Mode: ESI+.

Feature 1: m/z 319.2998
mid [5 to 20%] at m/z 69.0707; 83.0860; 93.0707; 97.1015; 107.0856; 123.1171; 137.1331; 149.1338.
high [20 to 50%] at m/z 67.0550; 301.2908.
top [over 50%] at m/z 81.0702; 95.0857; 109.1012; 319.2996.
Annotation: Likely formula C22H40O2 ([M+H-H2O]+, ion C22H39O+). Class: Fatty Acyls. Estimated probability 0.82. RT = 7.3 min.
Annotated peaks: m/z 67.0550 C5H7+; m/z 69.0707 C5H9+; m/z 81.0702 C6H9+; m/z 83.0860 C6H11+; m/z 93.0707 C7H9+; m/z 95.0857 C7H11+; m/z 97.1015 C7H13+; m/z 107.0856 C8H11+; m/z 109.1012 C8H13+; m/z 123.1171 C9H15+; m/z 137.1331 C10H17+; m/z 319.2996 C22H39O+ (precursor)

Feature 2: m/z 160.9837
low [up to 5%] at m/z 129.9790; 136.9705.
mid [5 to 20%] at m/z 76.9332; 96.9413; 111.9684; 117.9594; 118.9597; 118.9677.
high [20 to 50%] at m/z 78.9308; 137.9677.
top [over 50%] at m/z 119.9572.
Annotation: Reads as inorganic or metal-containing ion. Estimated probability 0.80. RT = 8.0 min

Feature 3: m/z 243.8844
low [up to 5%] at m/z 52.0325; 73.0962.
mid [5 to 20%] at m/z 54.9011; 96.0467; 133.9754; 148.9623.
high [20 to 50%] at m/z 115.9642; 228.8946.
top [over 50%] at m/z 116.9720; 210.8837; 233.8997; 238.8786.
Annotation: Reads as inorganic or metal-containing ion. Estimated probability 0.80. RT = 8.1 min

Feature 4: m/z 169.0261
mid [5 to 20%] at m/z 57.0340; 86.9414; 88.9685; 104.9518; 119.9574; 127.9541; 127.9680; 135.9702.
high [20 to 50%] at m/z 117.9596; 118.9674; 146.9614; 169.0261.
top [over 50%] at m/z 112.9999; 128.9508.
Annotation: Ion formula probably C4H10O5P+. This spectrum alone may not be enough to confirm it. Some main peaks are unassigned, so the spectrum may be mixed. RT = 8.5 min

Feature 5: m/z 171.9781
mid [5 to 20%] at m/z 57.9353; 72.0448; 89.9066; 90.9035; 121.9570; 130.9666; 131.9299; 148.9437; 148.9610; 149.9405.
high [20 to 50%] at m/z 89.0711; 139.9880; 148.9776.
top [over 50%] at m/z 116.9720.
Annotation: Reads as inorganic or metal-containing ion. Estimated probability 0.80. RT = 8.6 min

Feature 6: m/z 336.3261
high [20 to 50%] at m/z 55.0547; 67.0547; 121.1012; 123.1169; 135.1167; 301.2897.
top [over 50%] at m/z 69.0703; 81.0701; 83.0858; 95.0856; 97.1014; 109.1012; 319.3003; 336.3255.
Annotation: A weak lead: FA 22:2 amide, C22H41NO, [M+H]+. Estimated probability 0.91. RT = 8.6 min.
Annotated peaks: m/z 55.0547 C4H7+; m/z 67.0547 C5H7+; m/z 69.0703 C5H9+; m/z 81.0701 C6H9+; m/z 83.0858 C6H11+; m/z 95.0856 C7H11+; m/z 97.1014 C7H13+; m/z 109.1012 C8H13+; m/z 121.1012 C9H13+; m/z 123.1169 C9H15+; m/z 135.1167 C10H15+; m/z 301.2897 C22H37+ (loss of H2O + NH3); m/z 319.3003 C22H39O+ (loss of NH3); m/z 336.3255 C22H42NO+ (precursor)

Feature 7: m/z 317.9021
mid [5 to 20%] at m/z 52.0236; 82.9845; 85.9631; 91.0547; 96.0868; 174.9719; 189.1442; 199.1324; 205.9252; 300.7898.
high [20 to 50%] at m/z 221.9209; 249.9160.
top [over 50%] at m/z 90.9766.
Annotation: Reads as inorganic or metal-containing ion. Estimated probability 0.80. RT = 11.8 min

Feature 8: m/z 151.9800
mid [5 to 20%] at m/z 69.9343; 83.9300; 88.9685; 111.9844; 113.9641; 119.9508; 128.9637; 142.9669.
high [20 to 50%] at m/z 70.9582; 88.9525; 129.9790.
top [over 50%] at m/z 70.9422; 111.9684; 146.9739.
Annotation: Reads as inorganic or metal-containing ion. Estimated probability 0.80. RT = 11.9 min

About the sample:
Organism or sample type: Mus musculus
Acquired on: Q Exactive
Sample metadata: material: bladder; method: C18 reverse phase, positive ESI, Q Exactive; sex: female; extract: methanol-water (1:1)
Dataset: ABX 3D Mouse Plates 17-21
